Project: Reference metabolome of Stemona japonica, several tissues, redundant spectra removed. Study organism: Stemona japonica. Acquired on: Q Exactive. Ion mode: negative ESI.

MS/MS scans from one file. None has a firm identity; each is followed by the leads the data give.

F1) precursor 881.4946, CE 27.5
major (above 50% of base peak): 78.9590 [O3P-] / 152.9958 [C3H6O5P-]. moderate (15-50%): 279.2329 [C18H31O2-] / 433.2357 [C21H38O7P-]. minor (below 15%): 96.9696 [H2O4P-] / 171.0064 / 447.2515 [C22H40O7P-].
-> Tentative composition C43H79O14P2-. (p = 0.54)

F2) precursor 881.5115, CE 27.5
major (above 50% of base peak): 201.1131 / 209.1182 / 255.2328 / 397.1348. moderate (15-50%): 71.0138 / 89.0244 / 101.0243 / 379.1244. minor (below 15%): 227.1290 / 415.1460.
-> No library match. Formula: undetermined. Low-mass fragments fit 101.0243 C4H5O3-, 89.0244 C3H5O3-, 71.0138 C3H3O2-. Commonly read as 89.0244 (lactate), though other structures fit.

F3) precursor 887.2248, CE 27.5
major (above 50% of base peak): 119.0502 [C8H7O-] / 163.0400 [C9H7O3-]. moderate (15-50%): 255.0297 / 284.0325 [C15H8O6-•] / 325.0927 [C15H17O8-] / 447.0931 [C21H19O11-]. minor (below 15%): 113.0244 / 227.0348 [C13H7O4-] / 285.0405 [C15H9O6-] / 439.1242 [C20H23O11-].
-> Tentative composition C41H43O22-. (p = 0.51)
